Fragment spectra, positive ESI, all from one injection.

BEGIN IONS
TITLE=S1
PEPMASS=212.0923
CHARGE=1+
69.0702 26 C5H9+ loss of C5H5NO4
70.0655 40 C4H8N+ loss of C6H6O4
72.0811 32 C4H10N+ loss of C6H4O4
83.0494 22
84.0809 41 C5H10N+ loss of C5H4O4
86.0965 43
87.0442 487 C4H7O2+ loss of C6H7NO2
88.0759 60 C4H10NO+ loss of C6H4O3
110.0603 24
120.0811 41 C8H10N+ loss of C2H4O4
122.0603 36 C7H8NO+ loss of C3H6O3
126.0553 625 C6H8NO2+ loss of C4H6O2
127.0586 38
149.0712 30
152.0709 39 C8H10NO2+ loss of C2H4O2
166.0867 79 C9H12NO2+ loss of CH2O2
167.0707 22
167.0822 43
168.0657 23
170.0801 193
185.1038 646
188.9251 38
189.0075 58
193.9305 73
194.0819 105 C10H12NO3+ loss of H2O
195.0772 59
207.0182 27
212.0922 999 C10H14NO4+ precursor
END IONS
Best ion formula, uncertain: C10H14NO4+. Estimated probability 0.81. Elutes at 0.5 min.

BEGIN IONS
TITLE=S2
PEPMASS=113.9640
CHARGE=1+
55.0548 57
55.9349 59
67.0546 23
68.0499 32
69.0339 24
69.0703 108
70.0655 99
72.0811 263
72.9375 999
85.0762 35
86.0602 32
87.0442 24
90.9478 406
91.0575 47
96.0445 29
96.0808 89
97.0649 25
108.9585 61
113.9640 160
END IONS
Likely iron adduct ion: FeC2H4NO+. Estimated probability 0.97. Elutes at 0.9 min.

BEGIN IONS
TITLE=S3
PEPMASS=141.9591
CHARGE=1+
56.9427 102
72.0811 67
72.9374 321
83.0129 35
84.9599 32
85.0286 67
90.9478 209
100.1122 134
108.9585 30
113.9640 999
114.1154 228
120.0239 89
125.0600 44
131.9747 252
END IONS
Reads as inorganic or metal-containing ion. Estimated probability 0.80. Elutes at 0.5 min.

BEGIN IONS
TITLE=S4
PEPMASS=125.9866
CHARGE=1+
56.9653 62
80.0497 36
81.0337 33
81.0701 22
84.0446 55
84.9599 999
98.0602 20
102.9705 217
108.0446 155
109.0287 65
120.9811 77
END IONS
Likely calcium adduct ion: CaC3H4NO2+. Estimated probability 0.65. Elutes at 0.8 min.

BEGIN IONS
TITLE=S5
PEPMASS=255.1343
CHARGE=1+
55.0549 46 C4H7+
70.0656 60 C4H8N+ loss of C8H11NO4
84.0810 349 C5H10N+ loss of C7H9NO4
87.0444 127 C4H7O2+ loss of C8H12N2O2
89.0600 141 C4H9O2+ loss of C8H10N2O2
94.0654 76 C6H8N+ loss of C6H11NO4
101.0600 44 C5H9O2+ loss of C7H10N2O2
114.1283 73 C7H16N+ loss of C5H3NO4
126.0554 75 C6H8NO2+ loss of C6H11NO2
130.0870 129 C6H12NO2+ loss of C6H7NO2
133.0865 84 C6H13O3+ loss of C6H6N2O
148.1125 408 C10H14N+ loss of C2H5NO4
149.1159 86
150.0917 293 C9H12NO+ loss of C3H7NO3
156.0297 87 C6H6NO4+ loss of C6H13N
158.0970 83 C11H12N+ loss of CH7NO4
160.0759 999 C10H10NO+ loss of C2H9NO3
161.0797 128
175.1234 501 C11H15N2+ loss of CH4O4
176.1273 62
195.1136 70 C10H15N2O2+ loss of C2H4O2
213.1239 252 C10H17N2O3+ loss of C2H2O
213.9234 47
232.9234 61
237.1132 59
237.1239 74 C12H17N2O3+ loss of H2O
239.1495 89
255.1335 166 C12H19N2O4+ precursor
END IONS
[M+H]+ of C12H18N2O4; a weak lead is pyrraline, NC(CCCCn1c(C=O)ccc1CO)C(=O)O or something close to it. Estimated probability 0.56. Elutes at 0.8 min.
Possible structures for C12H18N2O4 [M+H]+ (probability): 0.30 pyrraline, NC(CCCCn1c(C=O)ccc1CO)C(=O)O; 0.12 CCCCC(N)(C(=O)O)n1c(C=O)ccc1CO; 0.58 something else

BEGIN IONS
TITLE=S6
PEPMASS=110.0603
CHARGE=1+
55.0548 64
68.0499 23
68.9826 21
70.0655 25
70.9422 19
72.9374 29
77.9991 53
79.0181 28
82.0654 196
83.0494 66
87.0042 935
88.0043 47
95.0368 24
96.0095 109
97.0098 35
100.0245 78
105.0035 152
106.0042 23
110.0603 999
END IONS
Best ion formula, uncertain: C6H8NO+. A better scan would help confirm this. Much of the strong signal is not assigned to this ion. Elutes at 0.8 min.

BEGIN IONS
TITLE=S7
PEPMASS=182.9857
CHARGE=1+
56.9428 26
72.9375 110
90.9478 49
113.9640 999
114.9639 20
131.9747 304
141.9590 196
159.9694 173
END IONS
Reads as inorganic or metal-containing ion. Estimated probability 0.80. Elutes at 0.8 min.

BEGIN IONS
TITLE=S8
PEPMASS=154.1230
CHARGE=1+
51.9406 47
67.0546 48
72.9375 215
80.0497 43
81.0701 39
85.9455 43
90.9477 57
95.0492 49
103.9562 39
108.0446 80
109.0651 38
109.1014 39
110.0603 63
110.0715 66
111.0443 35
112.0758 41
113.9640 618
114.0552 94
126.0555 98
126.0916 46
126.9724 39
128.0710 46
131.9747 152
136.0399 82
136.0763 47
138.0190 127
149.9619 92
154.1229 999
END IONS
Best ion formula, uncertain: C9H16NO+. A better scan would help confirm this. Elutes at 0.7 min.

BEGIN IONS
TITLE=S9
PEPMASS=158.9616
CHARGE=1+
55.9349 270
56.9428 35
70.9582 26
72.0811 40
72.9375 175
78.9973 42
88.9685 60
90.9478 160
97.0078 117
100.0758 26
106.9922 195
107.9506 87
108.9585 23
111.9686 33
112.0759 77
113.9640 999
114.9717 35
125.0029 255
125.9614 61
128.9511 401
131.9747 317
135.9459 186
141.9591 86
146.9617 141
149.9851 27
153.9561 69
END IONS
Reads as inorganic or metal-containing ion. Estimated probability 0.80. Elutes at 0.8 min.

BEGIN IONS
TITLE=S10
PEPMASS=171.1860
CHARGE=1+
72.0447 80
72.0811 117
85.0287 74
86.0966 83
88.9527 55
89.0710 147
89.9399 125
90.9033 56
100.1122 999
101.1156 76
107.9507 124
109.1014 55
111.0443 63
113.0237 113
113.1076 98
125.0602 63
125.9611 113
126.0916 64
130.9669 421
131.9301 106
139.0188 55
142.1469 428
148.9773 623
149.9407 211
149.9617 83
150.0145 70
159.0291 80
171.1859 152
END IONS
Composition C10H23N2+; not identified further. A better scan would help confirm this. Much of the strong signal is not assigned to this ion. Elutes at 0.8 min.

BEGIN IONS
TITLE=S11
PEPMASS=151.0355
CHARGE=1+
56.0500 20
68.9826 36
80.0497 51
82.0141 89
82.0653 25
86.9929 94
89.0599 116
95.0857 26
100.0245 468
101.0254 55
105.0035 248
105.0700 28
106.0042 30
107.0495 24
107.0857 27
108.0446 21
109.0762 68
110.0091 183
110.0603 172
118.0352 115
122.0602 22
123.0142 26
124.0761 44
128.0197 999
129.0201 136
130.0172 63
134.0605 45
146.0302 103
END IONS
Likely magnesium adduct ion: MgC5H7N2O2+. Estimated probability 0.79. Elutes at 0.8 min.

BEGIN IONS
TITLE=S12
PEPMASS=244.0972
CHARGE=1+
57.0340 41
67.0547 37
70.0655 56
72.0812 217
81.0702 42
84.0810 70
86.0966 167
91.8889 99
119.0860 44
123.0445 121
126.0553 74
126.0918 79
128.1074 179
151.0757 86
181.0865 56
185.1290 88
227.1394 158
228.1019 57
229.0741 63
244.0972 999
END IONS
Best ion formula, uncertain: C14H14NO3+. A better scan would help confirm this. Elutes at 0.9 min.

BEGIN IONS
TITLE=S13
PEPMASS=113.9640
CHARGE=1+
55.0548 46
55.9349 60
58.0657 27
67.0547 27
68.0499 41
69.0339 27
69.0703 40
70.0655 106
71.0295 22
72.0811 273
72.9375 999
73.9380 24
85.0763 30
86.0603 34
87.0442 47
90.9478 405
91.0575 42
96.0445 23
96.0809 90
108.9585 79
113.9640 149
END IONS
Likely iron adduct ion: FeC2H4NO+. Estimated probability 0.97. Elutes at 0.7 min.

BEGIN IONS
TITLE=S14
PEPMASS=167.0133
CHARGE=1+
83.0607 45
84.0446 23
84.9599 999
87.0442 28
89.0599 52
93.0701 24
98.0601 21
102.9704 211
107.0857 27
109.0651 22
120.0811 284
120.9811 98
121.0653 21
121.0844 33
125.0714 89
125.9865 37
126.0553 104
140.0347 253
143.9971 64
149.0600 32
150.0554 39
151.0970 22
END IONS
Likely calcium adduct ion: CaC5H7N2O2+. Estimated probability 0.86. Elutes at 0.8 min.

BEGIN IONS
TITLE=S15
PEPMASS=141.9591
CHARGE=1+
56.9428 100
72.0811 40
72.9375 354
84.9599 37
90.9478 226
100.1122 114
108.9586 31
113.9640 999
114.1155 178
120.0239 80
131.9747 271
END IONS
Reads as inorganic or metal-containing ion. Estimated probability 0.80. Elutes at 0.8 min.

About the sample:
Sample origin: Homo sapiens
Mass spectrometer: Q Exactive
Preparation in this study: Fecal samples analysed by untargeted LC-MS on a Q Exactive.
Material: feces
Clinical group: inflammatory bowel disease
Project: IBD Stool Samples Metabolomics
Keywords: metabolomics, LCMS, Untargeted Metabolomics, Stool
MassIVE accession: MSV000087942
